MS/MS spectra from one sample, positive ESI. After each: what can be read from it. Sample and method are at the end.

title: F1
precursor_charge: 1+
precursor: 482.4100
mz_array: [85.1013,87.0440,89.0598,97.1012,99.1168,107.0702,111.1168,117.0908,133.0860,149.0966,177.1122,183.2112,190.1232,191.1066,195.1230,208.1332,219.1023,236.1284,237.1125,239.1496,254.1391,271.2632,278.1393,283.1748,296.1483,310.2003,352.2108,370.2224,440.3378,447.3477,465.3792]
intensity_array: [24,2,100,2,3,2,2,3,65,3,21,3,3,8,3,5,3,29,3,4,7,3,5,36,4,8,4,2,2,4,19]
Fragments with one fitting formula: 89.0598 C4H9O2+, 85.1013 C6H13+. Possible markers: 89.0598 (polyethylene glycol unit). Observed at 5.5 min.

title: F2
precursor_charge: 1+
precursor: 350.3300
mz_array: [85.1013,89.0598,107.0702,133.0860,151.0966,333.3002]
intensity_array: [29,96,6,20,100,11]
Fragments with one fitting formula: 107.0702 C4H11O3+, 89.0598 C4H9O2+, 85.1013 C6H13+. Possible markers: 89.0598 (polyethylene glycol unit). Observed at 5.5 min.

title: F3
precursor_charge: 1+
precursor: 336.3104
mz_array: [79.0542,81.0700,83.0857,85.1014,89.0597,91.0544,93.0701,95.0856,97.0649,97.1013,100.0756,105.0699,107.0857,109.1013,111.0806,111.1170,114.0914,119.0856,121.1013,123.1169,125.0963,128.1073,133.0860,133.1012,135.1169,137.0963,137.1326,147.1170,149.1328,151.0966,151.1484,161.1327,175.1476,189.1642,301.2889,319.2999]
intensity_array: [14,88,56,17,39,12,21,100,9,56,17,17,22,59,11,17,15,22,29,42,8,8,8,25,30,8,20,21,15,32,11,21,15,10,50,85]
[M+NH4]+ of C18H38O4; a weak lead is Triethylene Glycol Monododecyl Ether, CCCCCCCCCCCCOCCOCCOCCO or something close to it. Class: Organooxygen compounds. A better scan would help confirm this. Confidence 0.63. Observed at 5.5 min.
Structure candidates for C18H38O4 [M+NH4]+, most likely first: Triethylene Glycol Monododecyl Ether, CCCCCCCCCCCCOCCOCCOCCO 63%; 2-[2-[2-(10-methylundecoxy)ethoxy]ethoxy]ethanol, CC(C)CCCCCCCCCOCCOCCOCCO 5%; 2-[2-[2-(3-methylundecoxy)ethoxy]ethoxy]ethanol, CCCCCCCCC(C)CCOCCOCCOCCO 4%; 2-[2-[2-(9-methylundecoxy)ethoxy]ethoxy]ethanol, CCC(C)CCCCCCCCOCCOCCOCCO 3%; not listed 25%
Peaks: 175.1476 = C13H19+; 161.1327 = C12H17+; 151.1484 = C11H19+; 151.0966 = C6H15O4+; 149.1328 = C11H17+; 147.1170 = C11H15+; 137.1326 = C10H17+; 137.0963 = C9H13O+; 135.1169 = C10H15+; 133.1012 = C10H13+; 125.0963 = C8H13O+; 123.1169 = C9H15+; 121.1013 = C9H13+; 119.0856 = C9H11+; 111.1170 = C8H15+; 111.0806 = C7H11O+; 109.1013 = C8H13+; 107.0857 = C8H11+; 105.0699 = C8H9+; 97.1013 = C7H13+; 97.0649 = C6H9O+; 95.0856 = C7H11+; 93.0701 = C7H9+; 91.0544 = C7H7+; 85.1014 = C6H13+; 83.0857 = C6H11+; 81.0700 = C6H9+; 79.0542 = C6H7+

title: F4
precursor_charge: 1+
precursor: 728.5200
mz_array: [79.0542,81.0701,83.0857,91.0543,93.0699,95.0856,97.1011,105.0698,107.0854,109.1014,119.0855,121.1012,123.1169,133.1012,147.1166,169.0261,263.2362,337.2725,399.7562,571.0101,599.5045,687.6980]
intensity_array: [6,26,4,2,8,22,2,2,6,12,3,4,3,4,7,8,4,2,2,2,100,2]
Likely CCCCCC=CCC=CCCCCCCCC(=O)OCC(COP(=O)(O)OC)OC(=O)CCCCCCCC=CCC=CCCCCC or a close isomer (C40H71O8P, [M+NH4]+). Class: Glycerophospholipids. Confidence 0.74. Observed at 5.5 min.
Structure candidates for C40H71O8P [M+NH4]+, most likely first: CCCCCC=CCC=CCCCCCCCC(=O)OCC(COP(=O)(O)OC)OC(=O)CCCCCCCC=CCC=CCCCCC 74%; CCC=CCC=CCC=CCCCCCCCCCC(=O)OC(COC(=O)CCCCCCCC=CCCCCCC)COP(=O)(O)OC 3%; not listed 23%
Peaks: 599.5045 = C39H67O4+; 169.0261 = C4H10O5P+; 147.1166 = C11H15+; 109.1014 = C8H13+; 107.0854 = C8H11+; 95.0856 = C7H11+; 93.0699 = C7H9+; 81.0701 = C6H9+; 79.0542 = C6H7+

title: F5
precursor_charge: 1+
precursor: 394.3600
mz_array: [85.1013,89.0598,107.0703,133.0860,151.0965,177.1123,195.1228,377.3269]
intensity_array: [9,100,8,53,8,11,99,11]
Fragments with one fitting formula: 107.0703 C4H11O3+, 89.0598 C4H9O2+, 85.1013 C6H13+. Possible markers: 89.0598 (polyethylene glycol unit). Observed at 5.6 min.

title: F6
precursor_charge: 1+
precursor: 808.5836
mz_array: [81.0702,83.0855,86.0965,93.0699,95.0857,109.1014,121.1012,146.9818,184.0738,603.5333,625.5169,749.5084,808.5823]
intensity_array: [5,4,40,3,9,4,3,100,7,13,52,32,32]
Ion C44H84NNaO8P+, likely [M+Na]+ of C44H84NO8P; structure open. Class: Glycerophospholipids. Confidence 0.72. Observed at 5.6 min.
Peaks: 808.5823 = C44H84NNaO8P+ (precursor); 749.5084 = C41H75NaO8P+ loss of C3H9N; 146.9818 = C2H5NaO4P+; 109.1014 = C8H13+; 95.0857 = C7H11+; 86.0965 = C5H12N+; 81.0702 = C6H9+

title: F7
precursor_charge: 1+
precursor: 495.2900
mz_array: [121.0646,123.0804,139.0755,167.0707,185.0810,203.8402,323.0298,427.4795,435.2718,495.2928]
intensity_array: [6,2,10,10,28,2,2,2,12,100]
Ion C25H44NaO8+, likely [M+Na]+ of C25H44O8; structure open. Confidence 0.71. Observed at 5.6 min.
Peaks: 495.2928 = C25H44NaO8+ (precursor); 435.2718 = C23H40NaO6+ loss of C2H4O2; 185.0810 = C9H13O4+; 167.0707 = C9H11O3+; 139.0755 = C8H11O2+; 123.0804 = C8H11O+; 121.0646 = C8H9O+

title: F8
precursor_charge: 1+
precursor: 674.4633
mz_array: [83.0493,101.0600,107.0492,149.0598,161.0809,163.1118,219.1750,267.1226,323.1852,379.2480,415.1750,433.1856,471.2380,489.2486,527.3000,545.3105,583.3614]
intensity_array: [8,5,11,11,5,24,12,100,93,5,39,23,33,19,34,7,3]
Likely CC(C)(C)c1cc(CCC(=O)OCC(CO)(CO)COC(=O)CCc2cc(C(C)(C)C)c(O)c(C(C)(C)C)c2)cc(C(C)(C)C)c1O (C39H60O8, [M+NH4]+). Class: Benzene and substituted derivatives. Confidence 0.77. Observed at 5.6 min.
Structure candidates for C39H60O8 [M+NH4]+, most likely first: CC(C)(C)c1cc(CCC(=O)OCC(CO)(CO)COC(=O)CCc2cc(C(C)(C)C)c(O)c(C(C)(C)C)c2)cc(C(C)(C)C)c1O 77%; not listed 23%
Peaks: 545.3105 = C31H45O8+; 489.2486 = C27H37O8+; 433.1856 = C23H29O8+; 379.2480 = C22H35O5+; 323.1852 = C18H27O5+; 267.1226 = C14H19O5+; 219.1750 = C15H23O+ from *Cc1cc(C(C)(C)C)c(O)c(C(C)(C)C)c1; 163.1118 = C11H15O+; 161.0809 = C7H13O4+; 149.0598 = C9H9O2+; 107.0492 = C7H7O+ hydroxybenzyl; 101.0600 = C5H9O2+; 83.0493 = C5H7O+

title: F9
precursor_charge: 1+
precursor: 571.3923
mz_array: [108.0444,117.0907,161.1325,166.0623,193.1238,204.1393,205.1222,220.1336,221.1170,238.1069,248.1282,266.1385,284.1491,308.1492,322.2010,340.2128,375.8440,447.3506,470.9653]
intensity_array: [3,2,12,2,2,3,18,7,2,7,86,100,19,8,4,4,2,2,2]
Ion formula probably C30H55N2O8+. A better scan would help confirm this. Confidence 0.69. Observed at 5.6 min.
Peaks: 322.2010 = C18H28NO4+; 308.1492 = C16H22NO5+; 284.1491 = C14H22NO5+; 266.1385 = C14H20NO4+; 248.1282 = C14H18NO3+; 238.1069 = C12H16NO4+; 220.1336 = C13H18NO2+; 205.1222 = C13H17O2+; 161.1325 = C12H17+

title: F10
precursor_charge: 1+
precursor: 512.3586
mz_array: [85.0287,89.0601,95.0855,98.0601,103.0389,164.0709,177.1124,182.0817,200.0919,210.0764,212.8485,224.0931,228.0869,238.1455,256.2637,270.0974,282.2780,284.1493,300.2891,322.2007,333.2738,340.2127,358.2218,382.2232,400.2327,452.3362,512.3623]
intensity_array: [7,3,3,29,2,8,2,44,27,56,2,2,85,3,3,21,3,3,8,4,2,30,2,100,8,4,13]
Ion C28H50NO7+, likely [M+H]+ of C28H49NO7; structure open. A better scan would help confirm this. Confidence 0.72. Observed at 5.7 min.
Peaks: 512.3623 = C28H50NO7+ (precursor); 400.2327 = C20H34NO7+; 382.2232 = C20H32NO6+; 340.2127 = C18H30NO5+; 300.2891 = C18H38NO2+; 270.0974 = C12H16NO6+; 228.0869 = C10H14NO5+; 210.0764 = C10H12NO4+; 200.0919 = C9H14NO4+; 182.0817 = C9H12NO3+; 164.0709 = C9H10NO2+; 98.0601 = C5H8NO+; 85.0287 = C4H5O2+

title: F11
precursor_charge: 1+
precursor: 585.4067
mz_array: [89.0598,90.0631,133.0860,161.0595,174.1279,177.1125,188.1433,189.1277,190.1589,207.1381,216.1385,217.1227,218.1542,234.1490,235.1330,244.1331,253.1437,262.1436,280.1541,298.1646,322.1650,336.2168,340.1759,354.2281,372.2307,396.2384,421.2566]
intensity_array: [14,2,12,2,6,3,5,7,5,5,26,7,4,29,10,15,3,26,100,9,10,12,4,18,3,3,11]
Fragments with one fitting formula: 174.1279 C12H16N+, 89.0598 C4H9O2+. Observed at 5.7 min.

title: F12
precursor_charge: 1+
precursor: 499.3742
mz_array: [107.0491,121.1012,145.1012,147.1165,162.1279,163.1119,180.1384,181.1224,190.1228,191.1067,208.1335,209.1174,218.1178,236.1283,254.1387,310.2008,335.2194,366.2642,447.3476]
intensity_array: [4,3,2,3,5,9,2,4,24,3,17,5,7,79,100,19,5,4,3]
Ion formula probably C27H51N2O6+. Confidence 0.61. Observed at 5.7 min.
Peaks: 335.2194 = C15H31N2O6+; 310.2008 = C17H28NO4+; 254.1387 = C13H20NO4+; 236.1283 = C13H18NO3+; 218.1178 = C13H16NO2+; 209.1174 = C12H17O3+; 208.1335 = C12H18NO2+; 190.1228 = C12H16NO+; 163.1119 = C11H15O+; 162.1279 = C11H16N+; 107.0491 = C7H7O+

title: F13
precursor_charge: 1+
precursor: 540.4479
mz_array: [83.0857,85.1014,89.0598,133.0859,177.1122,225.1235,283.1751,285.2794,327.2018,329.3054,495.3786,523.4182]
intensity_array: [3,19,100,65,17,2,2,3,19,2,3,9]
[M+NH4]+ of C28H58O8; a weak lead is CCCCCCCCCCCCCCOCCOCCOCCOCCOCCOCCOCCO or something close to it. Class: Organooxygen compounds. Confidence 0.59. Observed at 5.7 min.
Structure candidates for C28H58O8 [M+NH4]+, most likely first: CCCCCCCCCCCCCCOCCOCCOCCOCCOCCOCCOCCO 59%; not listed 41%
Peaks: 523.4182 = C28H59O8+ loss of NH3; 327.2018 = C14H31O8+; 85.1014 = C6H13+

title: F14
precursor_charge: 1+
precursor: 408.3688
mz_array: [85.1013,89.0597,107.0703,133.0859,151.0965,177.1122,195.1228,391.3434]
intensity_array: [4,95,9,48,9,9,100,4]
[M+NH4]+ of C22H46O5; a weak lead is 2-[2-[2-(2-tetradecoxyethoxy)ethoxy]ethoxy]ethanol, CCCCCCCCCCCCCCOCCOCCOCCOCCO or something close to it. Class: Organooxygen compounds. Confidence 0.65. Observed at 5.7 min.
Structure candidates for C22H46O5 [M+NH4]+, most likely first: 2-[2-[2-(2-tetradecoxyethoxy)ethoxy]ethoxy]ethanol, CCCCCCCCCCCCCCOCCOCCOCCOCCO 65%; not listed 35%
Peaks: 195.1228 = C8H19O5+; 151.0965 = C6H15O4+; 107.0703 = C4H11O3+; 85.1013 = C6H13+

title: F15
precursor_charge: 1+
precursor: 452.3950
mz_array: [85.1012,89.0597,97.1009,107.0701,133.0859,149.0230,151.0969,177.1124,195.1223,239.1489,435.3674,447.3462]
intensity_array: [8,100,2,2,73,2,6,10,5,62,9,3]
Likely CCCCCCCCCCCCCCOCCOCCOCCOCCOCCO or a close isomer (C24H50O6, [M+NH4]+). Class: Organooxygen compounds. Confidence 0.75. Observed at 5.7 min.
Structure candidates for C24H50O6 [M+NH4]+, most likely first: CCCCCCCCCCCCCCOCCOCCOCCOCCOCCO 75%; not listed 25%
Peaks: 435.3674 = C24H51O6+ loss of NH3; 239.1489 = C10H23O6+; 195.1223 = C8H19O5+; 151.0969 = C6H15O4+; 85.1012 = C6H13+

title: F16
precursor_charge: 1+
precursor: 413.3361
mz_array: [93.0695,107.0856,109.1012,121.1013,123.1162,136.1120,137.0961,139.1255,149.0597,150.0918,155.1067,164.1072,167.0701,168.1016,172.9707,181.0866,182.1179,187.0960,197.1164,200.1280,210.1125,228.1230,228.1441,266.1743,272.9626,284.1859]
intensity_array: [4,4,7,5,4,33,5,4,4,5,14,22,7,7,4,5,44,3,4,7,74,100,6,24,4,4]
Ion formula probably C23H45N2O4+. Confidence 0.78. Observed at 5.7 min.
Peaks: 284.1859 = C15H26NO4+; 228.1230 = C11H18NO4+; 210.1125 = C11H16NO3+; 200.1280 = C10H18NO3+; 197.1164 = C11H17O3+; 182.1179 = C10H16NO2+; 181.0866 = C10H13O3+; 168.1016 = C9H14NO2+; 167.0701 = C9H11O3+; 164.1072 = C10H14NO+; 155.1067 = C9H15O2+; 150.0918 = C9H12NO+; 149.0597 = C9H9O2+; 137.0961 = C9H13O+; 136.1120 = C9H14N+; 121.1013 = C9H13+; 109.1012 = C8H13+

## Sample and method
MS platform: Q-Exactive
Study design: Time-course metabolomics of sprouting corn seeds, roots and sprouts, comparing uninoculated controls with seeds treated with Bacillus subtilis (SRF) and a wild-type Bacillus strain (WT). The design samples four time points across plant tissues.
This injection: run type: blank
Title: Corn Time Laps II
MassIVE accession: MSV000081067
